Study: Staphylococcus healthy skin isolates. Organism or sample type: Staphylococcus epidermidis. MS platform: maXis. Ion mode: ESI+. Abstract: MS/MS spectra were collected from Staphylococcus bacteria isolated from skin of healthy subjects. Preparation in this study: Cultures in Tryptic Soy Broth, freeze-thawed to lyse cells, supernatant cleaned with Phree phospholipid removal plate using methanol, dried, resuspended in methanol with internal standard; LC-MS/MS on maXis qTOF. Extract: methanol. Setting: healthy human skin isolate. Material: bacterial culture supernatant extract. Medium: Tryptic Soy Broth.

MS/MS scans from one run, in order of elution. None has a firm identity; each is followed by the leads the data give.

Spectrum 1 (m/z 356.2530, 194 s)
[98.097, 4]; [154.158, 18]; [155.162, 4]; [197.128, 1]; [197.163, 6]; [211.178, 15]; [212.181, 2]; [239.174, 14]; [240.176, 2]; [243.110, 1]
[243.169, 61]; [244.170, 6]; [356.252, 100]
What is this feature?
Likely formula C18H33N3O4 ([M+H]+, ion C18H34N3O4+). Likely class: Carboxylic acids and derivatives. A better scan would help confirm this.

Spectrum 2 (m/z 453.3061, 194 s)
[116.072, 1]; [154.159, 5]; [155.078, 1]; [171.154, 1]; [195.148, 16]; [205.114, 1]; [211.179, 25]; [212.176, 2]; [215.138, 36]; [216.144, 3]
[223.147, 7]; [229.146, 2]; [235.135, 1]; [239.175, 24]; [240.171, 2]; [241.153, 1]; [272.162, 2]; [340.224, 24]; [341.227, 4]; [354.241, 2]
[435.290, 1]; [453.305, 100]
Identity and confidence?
Likely formula C23H40N4O5 ([M+H]+, ion C23H41N4O5+).

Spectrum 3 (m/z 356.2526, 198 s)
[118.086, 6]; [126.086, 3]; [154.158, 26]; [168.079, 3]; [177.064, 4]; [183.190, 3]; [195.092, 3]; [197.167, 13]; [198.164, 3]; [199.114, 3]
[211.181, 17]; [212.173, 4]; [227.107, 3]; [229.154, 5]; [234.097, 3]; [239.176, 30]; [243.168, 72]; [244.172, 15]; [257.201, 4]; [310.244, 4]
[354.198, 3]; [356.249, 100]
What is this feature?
Likely formula C18H33N3O4 ([M+H]+, ion C18H34N3O4+). Likely class: Carboxylic acids and derivatives. A better scan would help confirm this.

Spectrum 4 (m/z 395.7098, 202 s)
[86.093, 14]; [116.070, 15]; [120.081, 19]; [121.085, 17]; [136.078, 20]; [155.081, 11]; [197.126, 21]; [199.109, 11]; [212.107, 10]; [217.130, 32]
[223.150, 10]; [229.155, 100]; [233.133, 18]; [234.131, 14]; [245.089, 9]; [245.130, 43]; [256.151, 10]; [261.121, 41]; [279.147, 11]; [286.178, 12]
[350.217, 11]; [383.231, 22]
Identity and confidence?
Low-mass fragments fit 121.085 C5H13O3+, 116.070 C5H10NO2+.

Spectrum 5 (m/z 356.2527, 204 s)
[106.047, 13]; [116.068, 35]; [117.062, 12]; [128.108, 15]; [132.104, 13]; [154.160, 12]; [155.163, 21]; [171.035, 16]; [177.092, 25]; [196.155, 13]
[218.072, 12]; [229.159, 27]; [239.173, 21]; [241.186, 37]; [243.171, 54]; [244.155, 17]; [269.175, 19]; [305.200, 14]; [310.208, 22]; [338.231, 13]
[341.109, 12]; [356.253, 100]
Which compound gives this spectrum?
Ion formula probably C18H34N3O4+. Likely class: Carboxylic acids and derivatives. A better scan would help confirm this.

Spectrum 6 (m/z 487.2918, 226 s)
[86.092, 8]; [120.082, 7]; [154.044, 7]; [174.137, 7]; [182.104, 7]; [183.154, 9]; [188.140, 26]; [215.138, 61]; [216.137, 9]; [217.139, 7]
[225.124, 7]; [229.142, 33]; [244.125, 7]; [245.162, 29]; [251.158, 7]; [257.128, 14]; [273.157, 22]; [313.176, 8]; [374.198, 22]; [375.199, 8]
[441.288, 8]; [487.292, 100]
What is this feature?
Losses from the precursor: CH2O2 to 441.288. Likely formula C26H38N4O5 ([M+H]+, ion C26H39N4O5+). A better scan would help confirm this.

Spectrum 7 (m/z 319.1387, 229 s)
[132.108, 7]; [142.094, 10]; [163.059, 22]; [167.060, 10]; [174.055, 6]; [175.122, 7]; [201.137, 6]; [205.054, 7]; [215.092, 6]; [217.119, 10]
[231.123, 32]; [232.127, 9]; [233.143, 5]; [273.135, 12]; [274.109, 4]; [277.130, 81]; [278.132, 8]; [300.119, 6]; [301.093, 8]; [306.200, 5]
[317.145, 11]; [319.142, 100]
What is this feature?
Losses from the precursor: C2H2O to 277.130, CH2O2 to 273.135. Tentative formulas, best first: C15H19N4O4+ (74% of fragment height).

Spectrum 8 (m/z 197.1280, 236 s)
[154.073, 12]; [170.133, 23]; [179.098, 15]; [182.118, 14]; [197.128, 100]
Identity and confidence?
Ion formula probably C10H17N2O2+. A better scan would help confirm this.

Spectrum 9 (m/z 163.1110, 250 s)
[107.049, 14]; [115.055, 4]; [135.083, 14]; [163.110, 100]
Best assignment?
Losses from the precursor: C4H8 to 107.049. Ion formula C11H15O+; adduct and structure open. A better scan would help confirm this.
Ranked candidates for C11H16O2 [M+H-H2O]+: 1-(4-ethoxyphenyl)propan-1-ol, CCOc1ccc(C(O)CC)cc1, p=0.16 | none of these, p=0.84

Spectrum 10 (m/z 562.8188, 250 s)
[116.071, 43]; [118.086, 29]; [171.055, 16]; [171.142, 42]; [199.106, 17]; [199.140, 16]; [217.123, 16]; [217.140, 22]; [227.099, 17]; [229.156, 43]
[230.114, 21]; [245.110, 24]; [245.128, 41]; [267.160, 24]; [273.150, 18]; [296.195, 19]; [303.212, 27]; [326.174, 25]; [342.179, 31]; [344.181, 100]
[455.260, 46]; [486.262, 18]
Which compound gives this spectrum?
Low-mass fragments fit 118.086 C5H12NO2+, 116.071 C5H10NO2+.

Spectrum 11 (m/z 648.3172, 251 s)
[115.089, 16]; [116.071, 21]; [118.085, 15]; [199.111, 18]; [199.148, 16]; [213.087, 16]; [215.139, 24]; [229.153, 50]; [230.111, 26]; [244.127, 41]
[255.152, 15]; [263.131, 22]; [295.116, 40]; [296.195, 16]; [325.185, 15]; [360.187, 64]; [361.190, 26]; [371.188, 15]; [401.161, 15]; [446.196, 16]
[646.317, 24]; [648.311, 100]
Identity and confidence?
Ion formula probably C31H43N7NaO7+. Another ion of the same compound would help confirm this.

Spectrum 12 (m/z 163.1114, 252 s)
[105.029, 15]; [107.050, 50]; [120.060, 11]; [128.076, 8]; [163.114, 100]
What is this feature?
Losses from the precursor: C4H8 to 107.050. Ion formula C11H15O+; adduct and structure open. A better scan would help confirm this.
Ranked candidates for C11H16O2 [M+H-H2O]+: 1-(4-ethoxyphenyl)propan-1-ol, CCOc1ccc(C(O)CC)cc1, p=0.16 | none of these, p=0.84

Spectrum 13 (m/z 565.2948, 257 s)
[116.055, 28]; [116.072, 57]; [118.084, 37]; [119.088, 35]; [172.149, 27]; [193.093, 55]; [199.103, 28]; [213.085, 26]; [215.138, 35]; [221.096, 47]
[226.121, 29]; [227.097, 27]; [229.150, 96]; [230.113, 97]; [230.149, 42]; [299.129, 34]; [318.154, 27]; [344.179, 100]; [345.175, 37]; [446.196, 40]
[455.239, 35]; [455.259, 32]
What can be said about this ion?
Low-mass fragments fit 118.084 C5H12NO2+, 116.072 C5H10NO2+.

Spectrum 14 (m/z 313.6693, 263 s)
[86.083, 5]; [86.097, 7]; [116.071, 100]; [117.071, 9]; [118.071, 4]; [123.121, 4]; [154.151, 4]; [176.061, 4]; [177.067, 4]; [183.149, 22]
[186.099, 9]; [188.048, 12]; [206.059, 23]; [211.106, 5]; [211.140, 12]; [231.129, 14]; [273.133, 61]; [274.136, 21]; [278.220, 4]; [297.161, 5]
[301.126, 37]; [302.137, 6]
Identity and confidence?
Low-mass fragments fit 86.097 C5H12N+.

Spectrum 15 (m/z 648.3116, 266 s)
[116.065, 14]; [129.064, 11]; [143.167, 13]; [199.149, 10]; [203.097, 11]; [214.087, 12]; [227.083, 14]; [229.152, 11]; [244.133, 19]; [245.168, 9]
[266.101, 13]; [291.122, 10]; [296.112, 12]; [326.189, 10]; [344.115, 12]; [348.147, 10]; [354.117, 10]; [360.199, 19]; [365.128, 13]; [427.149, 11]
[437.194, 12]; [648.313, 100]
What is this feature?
Likely formula C31H43N7O7 ([M+Na]+, ion C31H43N7NaO7+). Another ion of the same compound would help confirm this.
